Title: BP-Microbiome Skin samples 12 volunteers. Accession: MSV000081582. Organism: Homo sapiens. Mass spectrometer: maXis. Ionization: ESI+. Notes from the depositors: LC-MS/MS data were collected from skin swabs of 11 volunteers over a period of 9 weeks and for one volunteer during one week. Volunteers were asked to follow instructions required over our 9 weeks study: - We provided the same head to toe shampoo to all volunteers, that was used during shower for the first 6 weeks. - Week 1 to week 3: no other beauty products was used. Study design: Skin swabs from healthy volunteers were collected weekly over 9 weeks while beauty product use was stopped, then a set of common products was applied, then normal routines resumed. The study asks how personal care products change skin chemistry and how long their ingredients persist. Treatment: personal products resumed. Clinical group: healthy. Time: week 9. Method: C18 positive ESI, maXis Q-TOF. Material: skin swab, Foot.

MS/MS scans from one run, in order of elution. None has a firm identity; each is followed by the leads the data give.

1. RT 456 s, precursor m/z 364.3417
85.104 : 761
89.059 : 1456
90.063 : 587
113.131 : 652 C8H17+
134.089 : 837
141.169 : 815
151.097 : 6313 C6H15O4+
152.101 : 696
153.167 : 663
164.081 : 598
197.229 : 761
232.075 : 641
233.081 : 924
241.252 : 620
285.283 : 630
347.317 : 10000 C20H43O4+
348.322 : 4358
349.322 : 1033
Tentative composition C20H46NO4+. This scan alone may not settle the call. Confidence 0.72.
Possible structures for C20H42O4 [M+NH4]+ (probability): 2-[2-(2-tetradecoxyethoxy)ethoxy]ethanol, CCCCCCCCCCCCCCOCCOCCOCCO: 24%; other: 76%

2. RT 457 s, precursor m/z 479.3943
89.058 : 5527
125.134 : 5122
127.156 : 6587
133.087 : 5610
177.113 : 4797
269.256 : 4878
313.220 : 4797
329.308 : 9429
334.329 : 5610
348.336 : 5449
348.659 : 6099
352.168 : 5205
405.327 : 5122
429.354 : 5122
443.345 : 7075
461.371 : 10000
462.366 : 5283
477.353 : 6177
Tentative composition C26H55O7+. Much of the strong signal is not assigned to this ion.

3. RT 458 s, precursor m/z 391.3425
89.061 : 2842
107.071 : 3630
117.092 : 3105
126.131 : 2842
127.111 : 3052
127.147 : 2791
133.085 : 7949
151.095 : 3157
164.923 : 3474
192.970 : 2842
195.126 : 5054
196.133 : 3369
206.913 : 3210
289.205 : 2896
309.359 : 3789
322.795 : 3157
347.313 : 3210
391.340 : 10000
Tentative composition C22H47O5+. This scan alone may not settle the call. Much of the strong signal is not assigned to this ion.

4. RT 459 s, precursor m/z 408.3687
89.059 : 549
107.072 : 572
133.085 : 775
177.111 : 553
195.122 : 2120 C8H19O5+
391.341 : 10000 C22H47O5+
391.393 : 413
392.345 : 2272
393.342 : 652
Tentatively 2-[2-[2-(2-tetradecoxyethoxy)ethoxy]ethoxy]ethanol, CCCCCCCCCCCCCCOCCOCCOCCOCCO or a related isomer (C22H46O5, [M+NH4]+). Confidence 0.60.
Possible structures for C22H46O5 [M+NH4]+ (probability): 2-[2-[2-(2-tetradecoxyethoxy)ethoxy]ethoxy]ethanol, CCCCCCCCCCCCCCOCCOCCOCCOCCO: 60%; other: 40%

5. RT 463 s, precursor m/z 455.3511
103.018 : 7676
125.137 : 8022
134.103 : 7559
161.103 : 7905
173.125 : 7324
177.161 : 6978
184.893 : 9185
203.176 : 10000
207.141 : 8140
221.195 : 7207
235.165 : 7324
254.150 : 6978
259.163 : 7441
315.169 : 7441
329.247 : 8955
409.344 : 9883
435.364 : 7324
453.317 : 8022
Tentative composition C30H47O3+. Much of the strong signal is not assigned to this ion.

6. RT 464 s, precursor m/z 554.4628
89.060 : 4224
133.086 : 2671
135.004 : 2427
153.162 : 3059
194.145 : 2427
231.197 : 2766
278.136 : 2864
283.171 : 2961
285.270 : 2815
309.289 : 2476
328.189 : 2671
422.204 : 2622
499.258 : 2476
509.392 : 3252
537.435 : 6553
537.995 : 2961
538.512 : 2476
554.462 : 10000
Composition C29H64NO8+; not identified further. This scan alone may not settle the call. Much of the strong signal is not assigned to this ion.

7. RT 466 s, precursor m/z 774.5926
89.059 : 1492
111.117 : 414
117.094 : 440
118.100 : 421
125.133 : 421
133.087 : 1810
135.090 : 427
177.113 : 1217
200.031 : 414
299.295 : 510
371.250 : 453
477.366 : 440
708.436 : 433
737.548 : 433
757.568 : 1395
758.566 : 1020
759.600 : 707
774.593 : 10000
Tentative composition C39H84NO13+.

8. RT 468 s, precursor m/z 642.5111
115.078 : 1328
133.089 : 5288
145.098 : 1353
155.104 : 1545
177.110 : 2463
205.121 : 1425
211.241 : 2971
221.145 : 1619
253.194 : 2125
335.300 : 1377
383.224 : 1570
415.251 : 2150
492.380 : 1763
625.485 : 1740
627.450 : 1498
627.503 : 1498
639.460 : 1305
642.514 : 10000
Composition C33H72NO10+; not identified further. This scan alone may not settle the call.

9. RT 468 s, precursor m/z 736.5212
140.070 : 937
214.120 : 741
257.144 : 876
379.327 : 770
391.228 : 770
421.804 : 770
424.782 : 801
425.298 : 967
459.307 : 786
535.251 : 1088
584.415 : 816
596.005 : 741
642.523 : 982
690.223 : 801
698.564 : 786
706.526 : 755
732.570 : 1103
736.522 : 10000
Composition C36H75NNaO12+; not identified further. This ion alone may not settle the call.

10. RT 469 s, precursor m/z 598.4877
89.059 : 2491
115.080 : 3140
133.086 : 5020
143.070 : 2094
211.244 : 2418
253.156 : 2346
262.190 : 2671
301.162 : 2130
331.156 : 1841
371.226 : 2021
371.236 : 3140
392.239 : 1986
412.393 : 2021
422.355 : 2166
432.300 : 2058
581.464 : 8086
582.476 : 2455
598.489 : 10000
Tentative composition C31H68NO9+. This scan alone may not settle the call.

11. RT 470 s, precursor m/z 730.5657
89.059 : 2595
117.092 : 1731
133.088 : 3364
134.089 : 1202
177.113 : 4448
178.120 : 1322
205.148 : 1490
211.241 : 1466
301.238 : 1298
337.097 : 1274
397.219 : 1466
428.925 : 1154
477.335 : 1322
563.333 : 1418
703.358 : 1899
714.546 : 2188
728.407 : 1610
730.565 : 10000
Tentative composition C37H80NO12+. This scan alone may not settle the call.

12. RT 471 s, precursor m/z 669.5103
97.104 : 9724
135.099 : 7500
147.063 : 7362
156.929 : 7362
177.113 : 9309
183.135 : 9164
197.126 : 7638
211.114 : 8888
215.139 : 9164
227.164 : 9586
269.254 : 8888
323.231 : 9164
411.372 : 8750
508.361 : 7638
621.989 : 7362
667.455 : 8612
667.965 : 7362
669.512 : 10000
Tentative composition C35H73O11+. This ion alone may not settle the call. Much of the strong signal is not assigned to this ion.

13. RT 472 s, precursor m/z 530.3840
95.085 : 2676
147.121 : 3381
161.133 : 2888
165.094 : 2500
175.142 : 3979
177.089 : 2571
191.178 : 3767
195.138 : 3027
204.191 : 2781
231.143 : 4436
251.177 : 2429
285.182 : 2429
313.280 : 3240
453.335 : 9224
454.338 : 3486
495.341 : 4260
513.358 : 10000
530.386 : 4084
Tentative composition C32H52NO5+.

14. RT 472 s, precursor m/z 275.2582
85.102 : 2520 C6H13+
86.870 : 1946
89.057 : 2000
95.085 : 1151 C7H11+
97.100 : 1178 C7H13+
101.062 : 1506
103.074 : 1288 C5H11O2+
109.101 : 1288 C8H13+
131.104 : 1398
181.155 : 1534
193.215 : 1425
197.254 : 1534
233.139 : 1863
257.248 : 10000 C16H33O2+
258.153 : 1178
258.254 : 5835
259.153 : 1370
275.259 : 5532 precursor
Tentative composition C16H35O3+. Confidence 0.68.

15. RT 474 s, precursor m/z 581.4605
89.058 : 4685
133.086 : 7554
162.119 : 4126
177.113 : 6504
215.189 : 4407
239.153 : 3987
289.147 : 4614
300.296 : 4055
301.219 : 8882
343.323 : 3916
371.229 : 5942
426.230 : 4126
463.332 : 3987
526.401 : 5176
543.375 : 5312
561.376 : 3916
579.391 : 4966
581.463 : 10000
Tentative composition C31H65O9+. This scan alone may not settle the call. Much of the strong signal is not assigned to this ion.

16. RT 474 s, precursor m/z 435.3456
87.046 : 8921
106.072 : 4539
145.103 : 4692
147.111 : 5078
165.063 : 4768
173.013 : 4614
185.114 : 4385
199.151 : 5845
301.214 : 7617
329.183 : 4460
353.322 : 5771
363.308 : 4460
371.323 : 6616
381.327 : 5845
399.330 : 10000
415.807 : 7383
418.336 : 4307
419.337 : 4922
Tentative composition C27H47O4+. Much of the strong signal is not assigned to this ion.

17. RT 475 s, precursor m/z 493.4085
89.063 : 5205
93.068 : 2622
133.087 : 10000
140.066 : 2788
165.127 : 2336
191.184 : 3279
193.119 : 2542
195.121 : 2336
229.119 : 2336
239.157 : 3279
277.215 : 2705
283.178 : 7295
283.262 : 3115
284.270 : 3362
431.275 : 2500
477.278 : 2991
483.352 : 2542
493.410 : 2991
Composition C27H57O7+; not identified further. This scan alone may not settle the call. Much of the strong signal is not assigned to this ion.

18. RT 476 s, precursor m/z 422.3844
89.059 : 1197
107.070 : 943 C4H11O3+
133.086 : 3315
134.088 : 646
151.100 : 1208
166.109 : 720
184.895 : 646
195.123 : 5288 C8H19O5+
195.152 : 720
196.128 : 1366
245.158 : 625
282.196 : 720
299.292 : 815
371.324 : 625
405.359 : 10000 C23H49O5+
406.362 : 3093
407.365 : 1006
422.389 : 731
Ion C23H52NO5+, likely [M+NH4]+ of C23H48O5; structure open. This scan alone may not settle the call. Confidence 0.70.
Possible structures for C23H48O5 [M+NH4]+ (probability): 2-[2-[2-(2-pentadecoxyethoxy)ethoxy]ethoxy]ethanol, CCCCCCCCCCCCCCCOCCOCCOCCOCCO: 30%; other: 70%

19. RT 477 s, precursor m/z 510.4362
89.059 : 1292
114.087 : 532
123.058 : 564
133.085 : 3909
177.111 : 1292
204.978 : 712
211.243 : 1733 C15H31+
221.137 : 875
283.175 : 2101 C12H27O7+
299.301 : 687
343.320 : 801
404.930 : 662
462.486 : 532
493.410 : 10000 C27H57O7+
493.566 : 638
494.416 : 3230
495.415 : 605
510.435 : 4897 precursor
Tentatively CCCCCCCCCCCCCCCOCCOCCOCCOCCOCCOCCO or a related isomer (C27H56O7, [M+NH4]+). Class: Organooxygen compounds. Confidence 0.59.
Possible structures for C27H56O7 [M+NH4]+ (probability): CCCCCCCCCCCCCCCOCCOCCOCCOCCOCCOCCO: 59%; other: 41%

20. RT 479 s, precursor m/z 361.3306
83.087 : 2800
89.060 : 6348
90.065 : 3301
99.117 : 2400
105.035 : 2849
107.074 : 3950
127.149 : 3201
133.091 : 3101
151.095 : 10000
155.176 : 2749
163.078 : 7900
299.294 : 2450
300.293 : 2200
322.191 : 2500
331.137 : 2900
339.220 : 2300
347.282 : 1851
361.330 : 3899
Tentatively 2-[2-(2-pentadecoxyethoxy)ethoxy]ethanol, CCCCCCCCCCCCCCCOCCOCCOCCO or a related isomer (C21H44O4, [M+H]+). Much of the strong signal is not assigned to this ion.

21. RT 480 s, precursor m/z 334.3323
89.060 : 4670
95.085 : 1724 C7H11+
106.920 : 1035
107.070 : 10000 C4H11O3+
113.135 : 1567
125.139 : 1505
139.149 : 1379 C10H19+
149.059 : 1505
211.253 : 1254
218.036 : 1724
232.092 : 2163
259.864 : 2101
290.816 : 972
291.125 : 2007
315.302 : 2131
317.302 : 8779 C19H41O3+
318.305 : 1724
320.086 : 1724
Tentative composition C19H44NO3+. This scan alone may not settle the call. Confidence 0.70.

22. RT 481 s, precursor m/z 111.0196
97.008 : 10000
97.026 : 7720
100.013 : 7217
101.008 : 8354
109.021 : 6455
Tentative composition C2H8O3P+. This scan alone may not settle the call. Much of the strong signal is not assigned to this ion.

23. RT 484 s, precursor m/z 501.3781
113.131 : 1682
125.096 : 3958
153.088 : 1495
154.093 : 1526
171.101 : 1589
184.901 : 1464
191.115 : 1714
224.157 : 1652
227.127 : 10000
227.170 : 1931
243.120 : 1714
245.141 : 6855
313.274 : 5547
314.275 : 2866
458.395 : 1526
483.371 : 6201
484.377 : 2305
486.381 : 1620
Composition C28H53O7+; not identified further. This ion alone may not settle the call. Much of the strong signal is not assigned to this ion.

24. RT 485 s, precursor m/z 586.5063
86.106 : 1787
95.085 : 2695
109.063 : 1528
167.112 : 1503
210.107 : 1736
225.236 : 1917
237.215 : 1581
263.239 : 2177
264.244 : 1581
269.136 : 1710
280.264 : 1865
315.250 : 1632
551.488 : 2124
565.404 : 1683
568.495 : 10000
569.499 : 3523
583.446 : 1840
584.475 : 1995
Tentative composition C34H68NO6+. Much of the strong signal is not assigned to this ion.

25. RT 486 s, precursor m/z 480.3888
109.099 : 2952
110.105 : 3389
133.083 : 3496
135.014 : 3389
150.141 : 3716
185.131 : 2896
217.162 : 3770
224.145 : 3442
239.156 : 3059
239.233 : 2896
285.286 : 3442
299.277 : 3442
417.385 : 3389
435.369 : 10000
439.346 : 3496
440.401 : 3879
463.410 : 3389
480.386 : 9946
Precursor loses CH3NO to 435.369.
